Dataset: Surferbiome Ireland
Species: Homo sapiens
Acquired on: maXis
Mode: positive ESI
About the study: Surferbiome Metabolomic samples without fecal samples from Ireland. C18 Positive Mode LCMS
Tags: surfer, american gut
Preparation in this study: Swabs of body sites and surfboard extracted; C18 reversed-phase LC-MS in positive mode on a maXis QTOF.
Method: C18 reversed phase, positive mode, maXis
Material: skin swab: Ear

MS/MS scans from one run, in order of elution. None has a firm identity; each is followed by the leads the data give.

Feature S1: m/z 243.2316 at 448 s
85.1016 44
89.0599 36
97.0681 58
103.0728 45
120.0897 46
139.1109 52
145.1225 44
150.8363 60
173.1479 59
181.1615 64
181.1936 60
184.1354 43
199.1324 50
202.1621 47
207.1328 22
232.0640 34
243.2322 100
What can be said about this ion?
The ion is C15H31O2+. A better scan would help confirm this.

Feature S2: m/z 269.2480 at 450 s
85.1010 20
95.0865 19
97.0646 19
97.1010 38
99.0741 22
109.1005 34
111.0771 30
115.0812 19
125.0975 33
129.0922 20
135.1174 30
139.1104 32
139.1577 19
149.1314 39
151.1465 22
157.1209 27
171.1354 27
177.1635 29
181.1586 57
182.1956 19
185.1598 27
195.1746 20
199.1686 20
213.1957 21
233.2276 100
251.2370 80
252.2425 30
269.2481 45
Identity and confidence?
The ion is C17H33O2+. A better scan would help confirm this.

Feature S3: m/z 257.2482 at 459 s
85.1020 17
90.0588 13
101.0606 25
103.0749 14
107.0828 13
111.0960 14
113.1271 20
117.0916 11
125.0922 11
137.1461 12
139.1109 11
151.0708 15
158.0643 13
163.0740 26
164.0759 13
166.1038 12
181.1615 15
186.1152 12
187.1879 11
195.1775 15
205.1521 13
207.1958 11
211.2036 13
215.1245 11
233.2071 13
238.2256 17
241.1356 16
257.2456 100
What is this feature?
Ion formula probably C16H33O2+. Some main peaks are unassigned, so the spectrum may be mixed.

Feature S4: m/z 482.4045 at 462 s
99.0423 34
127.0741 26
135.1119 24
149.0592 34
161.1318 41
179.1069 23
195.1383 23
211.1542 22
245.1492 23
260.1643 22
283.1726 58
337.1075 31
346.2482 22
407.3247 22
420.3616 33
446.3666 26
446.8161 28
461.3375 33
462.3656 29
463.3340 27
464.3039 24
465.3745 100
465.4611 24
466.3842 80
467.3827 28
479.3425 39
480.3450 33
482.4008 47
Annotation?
Ion formula probably C25H56NO7+. The call may need more than this one scan.

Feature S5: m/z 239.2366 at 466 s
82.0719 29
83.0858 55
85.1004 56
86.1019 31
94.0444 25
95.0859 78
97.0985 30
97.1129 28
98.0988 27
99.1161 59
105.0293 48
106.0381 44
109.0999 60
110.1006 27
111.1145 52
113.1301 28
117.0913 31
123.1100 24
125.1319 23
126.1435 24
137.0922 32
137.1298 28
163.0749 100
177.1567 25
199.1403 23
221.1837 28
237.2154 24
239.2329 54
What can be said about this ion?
By mass alone: 125.1319 C9H17+, 99.1161 C7H15+, 95.0859 C7H11+, 85.1004 C6H13+, 83.0858 C6H11+. No confident formula. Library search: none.

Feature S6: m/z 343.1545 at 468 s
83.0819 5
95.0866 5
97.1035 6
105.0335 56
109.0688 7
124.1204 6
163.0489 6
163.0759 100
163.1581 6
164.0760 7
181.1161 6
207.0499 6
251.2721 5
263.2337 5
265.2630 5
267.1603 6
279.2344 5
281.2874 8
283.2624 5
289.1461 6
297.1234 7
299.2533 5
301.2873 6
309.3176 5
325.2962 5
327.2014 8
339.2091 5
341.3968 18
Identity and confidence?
[M+H]+ of C20H22O5; a weak lead is Di(propylene glycol) dibenzoate, CC(COCC(C)OC(=O)c1ccccc1)OC(=O)c1ccccc1 or something close to it. (p = 0.69).
Candidates for C20H22O5 [M+H]+, with the chance of each: Di(propylene glycol) dibenzoate, CC(COCC(C)OC(=O)c1ccccc1)OC(=O)c1ccccc1 43%; 2-(2-benzoyloxypropoxy)propyl benzoate, CC(COC(=O)c1ccccc1)OCC(C)OC(=O)c1ccccc1 22%; 3-(3-benzoyloxypropoxy)propyl benzoate, O=C(OCCCOCCCOC(=O)c1ccccc1)c1ccccc1 10%; not listed 25%
Peak formulas, by exact mass: 105.0335 = C7H5O+; 163.0759 = C10H11O2+

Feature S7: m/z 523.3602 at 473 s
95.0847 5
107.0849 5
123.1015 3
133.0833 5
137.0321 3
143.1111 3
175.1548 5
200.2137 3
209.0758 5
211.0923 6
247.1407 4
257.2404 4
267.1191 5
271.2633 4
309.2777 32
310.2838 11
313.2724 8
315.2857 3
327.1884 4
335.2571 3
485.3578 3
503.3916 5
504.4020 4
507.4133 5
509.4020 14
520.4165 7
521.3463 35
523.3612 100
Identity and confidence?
Ion formula probably C28H52NaO7+. Another ion of the same compound would help confirm this.

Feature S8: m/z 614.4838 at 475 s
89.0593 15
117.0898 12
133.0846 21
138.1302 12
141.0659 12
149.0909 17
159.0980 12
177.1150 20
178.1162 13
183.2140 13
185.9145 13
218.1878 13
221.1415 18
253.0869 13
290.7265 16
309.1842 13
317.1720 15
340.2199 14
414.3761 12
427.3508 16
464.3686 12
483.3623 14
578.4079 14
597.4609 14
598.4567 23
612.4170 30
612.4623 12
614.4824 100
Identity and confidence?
Ion formula probably C31H68NO10+.

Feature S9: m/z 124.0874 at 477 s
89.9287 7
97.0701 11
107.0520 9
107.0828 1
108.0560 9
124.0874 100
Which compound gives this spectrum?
C6H10N3+; most likely C6H9N3 as [M+H]+. No structure assigned.

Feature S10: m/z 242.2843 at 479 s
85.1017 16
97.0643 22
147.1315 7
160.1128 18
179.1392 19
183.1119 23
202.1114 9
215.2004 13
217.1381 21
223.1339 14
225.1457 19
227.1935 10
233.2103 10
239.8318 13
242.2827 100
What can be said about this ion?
Ion formula probably C16H36N+. Some main peaks are unassigned, so the spectrum may be mixed.

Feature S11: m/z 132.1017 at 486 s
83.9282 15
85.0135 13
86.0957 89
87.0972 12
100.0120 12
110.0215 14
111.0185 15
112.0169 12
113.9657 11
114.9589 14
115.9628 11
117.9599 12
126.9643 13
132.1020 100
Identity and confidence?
C6H14NO2+; most likely C6H13NO2 as [M+H]+. No structure assigned.

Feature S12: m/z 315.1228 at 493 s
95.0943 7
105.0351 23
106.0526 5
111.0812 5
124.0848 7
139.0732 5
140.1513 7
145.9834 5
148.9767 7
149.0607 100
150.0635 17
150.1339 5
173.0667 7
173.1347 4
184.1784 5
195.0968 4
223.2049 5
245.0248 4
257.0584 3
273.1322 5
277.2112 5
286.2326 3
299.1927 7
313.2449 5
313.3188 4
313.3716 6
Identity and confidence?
C18H19O5+; most likely C18H18O5 as [M+H]+. No structure assigned. A better scan would help confirm this. (p = 0.83).
Candidates for C18H18O5 [M+H]+, with the chance of each: Diethylene glycol dibenzoate, O=C(OCCOCCOC(=O)c1ccccc1)c1ccccc1 35%; not listed 65%
Peak formulas, by exact mass: 111.0812 = C7H11O+; 149.0607 = C9H9O2+

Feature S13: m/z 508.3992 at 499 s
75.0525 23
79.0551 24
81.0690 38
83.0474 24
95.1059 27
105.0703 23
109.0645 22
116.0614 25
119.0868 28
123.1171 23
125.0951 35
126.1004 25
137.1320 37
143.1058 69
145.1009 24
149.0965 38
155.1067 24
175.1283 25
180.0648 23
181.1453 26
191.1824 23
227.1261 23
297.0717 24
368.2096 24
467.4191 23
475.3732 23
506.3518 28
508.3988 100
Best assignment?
Ion formula probably C30H54NO5+.

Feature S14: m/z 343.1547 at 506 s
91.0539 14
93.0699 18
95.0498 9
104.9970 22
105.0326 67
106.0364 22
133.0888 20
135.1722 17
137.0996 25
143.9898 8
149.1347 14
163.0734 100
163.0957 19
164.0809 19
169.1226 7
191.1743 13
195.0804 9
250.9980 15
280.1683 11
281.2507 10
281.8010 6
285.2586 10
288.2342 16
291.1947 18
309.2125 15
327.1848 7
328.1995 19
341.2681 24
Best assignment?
The ion is C20H23O5+. Some main peaks are unassigned, so the spectrum may be mixed.

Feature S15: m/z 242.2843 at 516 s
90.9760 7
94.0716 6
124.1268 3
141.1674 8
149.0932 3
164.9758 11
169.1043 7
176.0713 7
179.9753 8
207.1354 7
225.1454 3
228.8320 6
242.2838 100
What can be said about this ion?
Ion formula probably C16H36N+.

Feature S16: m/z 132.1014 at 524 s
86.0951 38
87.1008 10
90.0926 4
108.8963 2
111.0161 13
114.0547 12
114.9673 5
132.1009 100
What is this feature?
The ion is C6H14NO2+. A better scan would help confirm this.

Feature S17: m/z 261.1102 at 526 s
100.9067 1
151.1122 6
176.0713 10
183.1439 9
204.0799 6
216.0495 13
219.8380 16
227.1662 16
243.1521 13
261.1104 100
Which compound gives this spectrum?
The ion is C13H18NaO4+. Another ion of the same compound would help confirm this.

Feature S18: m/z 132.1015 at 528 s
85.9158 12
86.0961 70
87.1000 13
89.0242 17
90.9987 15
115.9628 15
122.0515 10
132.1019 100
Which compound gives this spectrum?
The ion is C6H14NO2+. A better scan would help confirm this.

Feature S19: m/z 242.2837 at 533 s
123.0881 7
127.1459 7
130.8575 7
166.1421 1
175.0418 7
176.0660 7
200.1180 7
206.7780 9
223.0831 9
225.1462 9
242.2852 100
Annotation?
Ion formula probably C16H36N+. A better scan would help confirm this.
